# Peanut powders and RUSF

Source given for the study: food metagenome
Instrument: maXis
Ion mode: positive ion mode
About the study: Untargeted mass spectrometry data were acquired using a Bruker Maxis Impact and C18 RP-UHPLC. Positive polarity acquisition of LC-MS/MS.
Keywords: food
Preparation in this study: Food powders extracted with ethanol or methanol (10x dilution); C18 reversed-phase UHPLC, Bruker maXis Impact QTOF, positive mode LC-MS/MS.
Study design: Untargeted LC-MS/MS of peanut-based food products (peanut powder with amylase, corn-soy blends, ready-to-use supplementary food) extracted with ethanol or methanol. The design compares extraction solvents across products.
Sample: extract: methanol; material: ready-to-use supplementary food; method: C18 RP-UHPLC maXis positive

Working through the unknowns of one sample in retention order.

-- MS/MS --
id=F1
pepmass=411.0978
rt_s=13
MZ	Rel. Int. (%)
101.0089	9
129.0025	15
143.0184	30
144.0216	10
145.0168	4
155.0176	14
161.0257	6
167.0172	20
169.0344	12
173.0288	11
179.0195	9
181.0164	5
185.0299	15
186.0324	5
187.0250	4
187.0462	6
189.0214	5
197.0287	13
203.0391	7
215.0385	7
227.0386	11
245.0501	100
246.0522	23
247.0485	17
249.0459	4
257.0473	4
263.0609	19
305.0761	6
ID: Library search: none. Formula candidates: C16H19N4O7S+ (score 0.15, explains 100%).

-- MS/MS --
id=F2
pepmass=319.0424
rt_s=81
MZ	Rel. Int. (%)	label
91.0523	8
119.0488	22	C8H7O+ (C5H5NaO7 lost)
147.0428	100	C9H7O2+ coumaroyl acylium
148.0451	8
169.0259	11	C9H6NaO2+ (C4H6O6 lost)
173.0061	5
ID: [M+Na]+ of C13H12O8, probably Coutaric acid, O=C(C=Cc1ccc(O)cc1)OC(C(=O)O)C(O)C(=O)O. Likely class: Cinnamic acids and derivatives. Confidence 0.74.
Chance of each structure for C13H12O8 [M+Na]+: Coutaric acid, O=C(C=Cc1ccc(O)cc1)OC(C(=O)O)C(O)C(=O)O 74%; O=C(C=Cc1ccc(O)cc1)OC(=O)C(O)C(O)C(=O)O 3%; not listed 23%

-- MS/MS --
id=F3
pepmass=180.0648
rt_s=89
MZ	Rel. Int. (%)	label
77.0384	23	C6H5+ phenyl
97.9688	3
103.0534	5	C8H7+ (CH3NO3 lost)
105.0332	100	C7H5O+ benzoyl
106.0356	3
120.0807	14
ID: [M+H]+ of C9H9NO3, probably Hippuric acid, O=C(O)CNC(=O)c1ccccc1. Likely class: Benzene and substituted derivatives. Confidence 0.78.
Chance of each structure for C9H9NO3 [M+H]+: Hippuric acid, O=C(O)CNC(=O)c1ccccc1 78%; not listed 22%

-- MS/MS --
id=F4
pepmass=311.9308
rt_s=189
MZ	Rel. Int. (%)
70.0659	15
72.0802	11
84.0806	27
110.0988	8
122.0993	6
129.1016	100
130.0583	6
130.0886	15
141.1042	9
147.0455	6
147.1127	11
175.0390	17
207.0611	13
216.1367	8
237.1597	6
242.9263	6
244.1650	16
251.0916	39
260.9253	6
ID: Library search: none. Formula: undetermined. Low-mass fragments fit 84.0806 C5H10N+, 72.0802 C4H10N+, 70.0659 C4H8N+. Often a marker: 84.0806 (lysine or pipecolate immonium); isomers are possible.

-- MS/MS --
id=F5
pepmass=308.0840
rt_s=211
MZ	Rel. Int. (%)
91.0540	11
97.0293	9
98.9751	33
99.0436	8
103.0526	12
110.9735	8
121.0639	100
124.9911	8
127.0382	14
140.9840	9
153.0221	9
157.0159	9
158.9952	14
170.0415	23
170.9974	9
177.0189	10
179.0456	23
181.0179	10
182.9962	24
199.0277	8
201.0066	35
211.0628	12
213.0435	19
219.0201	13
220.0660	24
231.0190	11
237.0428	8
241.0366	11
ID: Likely calcium adduct ion: CaC10H22NO5S+. Confidence 0.56.

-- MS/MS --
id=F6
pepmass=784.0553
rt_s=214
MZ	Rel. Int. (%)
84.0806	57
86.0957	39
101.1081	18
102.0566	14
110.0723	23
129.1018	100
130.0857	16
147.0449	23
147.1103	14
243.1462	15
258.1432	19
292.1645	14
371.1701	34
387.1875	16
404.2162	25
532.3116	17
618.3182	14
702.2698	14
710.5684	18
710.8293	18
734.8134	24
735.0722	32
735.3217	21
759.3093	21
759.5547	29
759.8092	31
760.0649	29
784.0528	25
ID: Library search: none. Formula: undetermined. Low-mass fragments fit 101.1081 C5H13N2+, 86.0957 C5H12N+, 84.0806 C5H10N+. Often a marker: 86.0957 (leucine or isoleucine immonium), 84.0806 (lysine or pipecolate immonium); isomers are possible.

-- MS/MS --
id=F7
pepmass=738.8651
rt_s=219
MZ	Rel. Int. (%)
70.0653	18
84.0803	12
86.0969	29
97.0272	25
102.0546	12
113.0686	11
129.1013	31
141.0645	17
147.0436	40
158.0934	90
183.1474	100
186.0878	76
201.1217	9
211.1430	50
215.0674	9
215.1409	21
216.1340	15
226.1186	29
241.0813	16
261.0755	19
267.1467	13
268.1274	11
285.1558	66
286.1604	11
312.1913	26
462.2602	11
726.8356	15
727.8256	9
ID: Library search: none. Formula: undetermined. Low-mass fragments fit 102.0546 C4H8NO2+, 86.0969 C5H12N+, 84.0803 C5H10N+, 70.0653 C4H8N+. Often a marker: 86.0969 (leucine or isoleucine immonium), 70.0653 (proline immonium); isomers are possible.

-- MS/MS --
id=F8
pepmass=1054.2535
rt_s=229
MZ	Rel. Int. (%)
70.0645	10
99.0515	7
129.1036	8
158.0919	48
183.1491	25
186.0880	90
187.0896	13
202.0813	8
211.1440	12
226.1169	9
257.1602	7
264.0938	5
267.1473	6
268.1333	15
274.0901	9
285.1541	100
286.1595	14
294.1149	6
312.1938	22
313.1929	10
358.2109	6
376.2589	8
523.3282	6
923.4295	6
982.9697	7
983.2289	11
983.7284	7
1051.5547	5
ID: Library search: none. Formula: undetermined. Low-mass fragments fit 70.0645 C4H8N+.

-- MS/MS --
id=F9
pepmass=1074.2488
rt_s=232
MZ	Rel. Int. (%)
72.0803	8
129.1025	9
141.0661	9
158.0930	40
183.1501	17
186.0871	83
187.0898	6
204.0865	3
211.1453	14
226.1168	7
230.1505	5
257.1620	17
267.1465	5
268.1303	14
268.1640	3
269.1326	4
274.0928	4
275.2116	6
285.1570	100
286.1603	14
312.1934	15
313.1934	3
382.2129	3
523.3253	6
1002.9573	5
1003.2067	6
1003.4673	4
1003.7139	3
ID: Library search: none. Formula: undetermined. Low-mass fragments fit 129.1025 C6H13N2O+, 72.0803 C4H10N+.

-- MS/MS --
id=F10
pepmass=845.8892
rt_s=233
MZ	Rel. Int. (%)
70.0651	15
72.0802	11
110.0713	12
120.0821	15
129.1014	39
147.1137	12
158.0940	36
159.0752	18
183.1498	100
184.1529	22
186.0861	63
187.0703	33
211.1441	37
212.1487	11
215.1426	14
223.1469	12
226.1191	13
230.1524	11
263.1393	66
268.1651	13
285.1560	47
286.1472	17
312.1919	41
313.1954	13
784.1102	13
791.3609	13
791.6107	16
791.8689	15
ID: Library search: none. Formula: undetermined. Low-mass fragments fit 72.0802 C4H10N+, 70.0651 C4H8N+. Often a marker: 70.0651 (proline immonium); isomers are possible.

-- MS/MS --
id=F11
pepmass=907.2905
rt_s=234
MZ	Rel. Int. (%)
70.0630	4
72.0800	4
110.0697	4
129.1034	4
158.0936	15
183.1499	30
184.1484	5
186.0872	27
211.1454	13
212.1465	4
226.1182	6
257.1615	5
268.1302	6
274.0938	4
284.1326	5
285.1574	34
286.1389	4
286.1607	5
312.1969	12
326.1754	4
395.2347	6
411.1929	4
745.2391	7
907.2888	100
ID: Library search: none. Formula: undetermined. Mass differences fit C6H10O5 to 745.2391. Low-mass fragments fit 72.0800 C4H10N+.

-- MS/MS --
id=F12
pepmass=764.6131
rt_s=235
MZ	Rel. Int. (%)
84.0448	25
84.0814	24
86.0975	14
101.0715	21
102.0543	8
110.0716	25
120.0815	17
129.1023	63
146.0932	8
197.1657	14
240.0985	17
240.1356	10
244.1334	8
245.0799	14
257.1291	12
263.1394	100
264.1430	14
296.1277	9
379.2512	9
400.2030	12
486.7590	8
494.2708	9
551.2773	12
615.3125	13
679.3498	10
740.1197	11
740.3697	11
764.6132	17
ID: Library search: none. Formula: undetermined. Low-mass fragments fit 129.1023 C6H13N2O+, 102.0543 C4H8NO2+, 101.0715 C4H9N2O+, 84.0814 C5H10N+, 84.0448 C4H6NO+. Often a marker: 84.0814 (lysine or pipecolate immonium), 84.0448 (glutamate or glutamine fragment); isomers are possible.

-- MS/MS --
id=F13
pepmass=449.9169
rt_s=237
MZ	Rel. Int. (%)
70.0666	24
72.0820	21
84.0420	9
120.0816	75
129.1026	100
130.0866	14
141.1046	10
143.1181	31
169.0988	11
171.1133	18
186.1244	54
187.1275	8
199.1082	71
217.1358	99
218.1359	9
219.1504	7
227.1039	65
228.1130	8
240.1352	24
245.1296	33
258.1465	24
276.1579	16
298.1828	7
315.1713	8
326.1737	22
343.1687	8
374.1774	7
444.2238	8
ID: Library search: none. Formula: undetermined. Low-mass fragments fit 143.1181 C7H15N2O+, 130.0866 C6H12NO2+, 129.1026 C6H13N2O+.

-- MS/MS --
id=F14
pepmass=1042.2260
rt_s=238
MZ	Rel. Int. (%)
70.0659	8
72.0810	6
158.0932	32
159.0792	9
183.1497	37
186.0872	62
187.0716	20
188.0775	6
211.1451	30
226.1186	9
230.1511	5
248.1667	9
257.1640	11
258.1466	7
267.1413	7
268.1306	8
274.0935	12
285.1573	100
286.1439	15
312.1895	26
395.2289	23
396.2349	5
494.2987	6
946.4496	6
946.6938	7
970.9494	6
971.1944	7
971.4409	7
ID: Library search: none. Formula: undetermined. Low-mass fragments fit 72.0810 C4H10N+, 70.0659 C4H8N+.

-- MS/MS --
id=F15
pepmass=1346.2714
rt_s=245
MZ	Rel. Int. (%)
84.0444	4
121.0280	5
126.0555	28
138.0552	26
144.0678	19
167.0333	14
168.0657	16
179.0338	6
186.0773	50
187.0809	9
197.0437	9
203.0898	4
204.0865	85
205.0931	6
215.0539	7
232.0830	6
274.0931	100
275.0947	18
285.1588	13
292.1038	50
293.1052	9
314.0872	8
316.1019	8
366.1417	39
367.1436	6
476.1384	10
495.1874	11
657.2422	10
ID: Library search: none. Formula: undetermined. Low-mass fragments fit 138.0552 C7H8NO2+, 126.0555 C6H8NO2+.

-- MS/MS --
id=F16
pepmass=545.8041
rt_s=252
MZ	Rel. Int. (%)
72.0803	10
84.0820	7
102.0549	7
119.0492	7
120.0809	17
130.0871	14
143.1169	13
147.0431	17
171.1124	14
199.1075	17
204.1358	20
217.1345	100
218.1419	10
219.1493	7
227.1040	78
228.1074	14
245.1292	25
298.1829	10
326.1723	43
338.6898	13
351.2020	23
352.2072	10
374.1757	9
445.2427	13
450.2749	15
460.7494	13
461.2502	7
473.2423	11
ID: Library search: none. Formula: undetermined. Low-mass fragments fit 120.0809 C8H10N+, 102.0549 C4H8NO2+, 72.0803 C4H10N+. Often a marker: 120.0809 (phenylalanine immonium); isomers are possible.

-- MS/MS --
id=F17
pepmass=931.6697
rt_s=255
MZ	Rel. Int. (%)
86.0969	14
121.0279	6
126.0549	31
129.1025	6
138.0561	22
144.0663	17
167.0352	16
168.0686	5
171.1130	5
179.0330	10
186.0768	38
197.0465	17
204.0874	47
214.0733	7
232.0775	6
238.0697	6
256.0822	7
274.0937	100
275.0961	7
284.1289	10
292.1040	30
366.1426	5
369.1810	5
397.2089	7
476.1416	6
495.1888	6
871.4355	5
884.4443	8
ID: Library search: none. Formula: undetermined. Low-mass fragments fit 129.1025 C6H13N2O+, 86.0969 C5H12N+.

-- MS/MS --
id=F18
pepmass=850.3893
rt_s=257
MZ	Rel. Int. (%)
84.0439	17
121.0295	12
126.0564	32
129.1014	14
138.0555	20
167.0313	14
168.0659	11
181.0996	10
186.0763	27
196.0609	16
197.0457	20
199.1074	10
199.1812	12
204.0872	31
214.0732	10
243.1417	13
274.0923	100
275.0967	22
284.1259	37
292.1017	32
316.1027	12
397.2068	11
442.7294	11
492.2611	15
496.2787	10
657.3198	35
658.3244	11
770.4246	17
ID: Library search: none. Formula: undetermined. Low-mass fragments fit 138.0555 C7H8NO2+, 84.0439 C4H6NO+. Often a marker: 84.0439 (glutamate or glutamine fragment); isomers are possible.

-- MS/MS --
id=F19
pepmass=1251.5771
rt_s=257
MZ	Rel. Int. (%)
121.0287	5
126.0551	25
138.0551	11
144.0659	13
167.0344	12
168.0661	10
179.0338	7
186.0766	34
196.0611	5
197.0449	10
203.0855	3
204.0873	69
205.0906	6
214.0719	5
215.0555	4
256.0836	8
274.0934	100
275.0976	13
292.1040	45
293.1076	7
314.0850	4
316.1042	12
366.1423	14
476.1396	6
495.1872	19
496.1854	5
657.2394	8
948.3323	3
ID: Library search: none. Formula: undetermined. Low-mass fragments fit 138.0551 C7H8NO2+, 126.0551 C6H8NO2+.
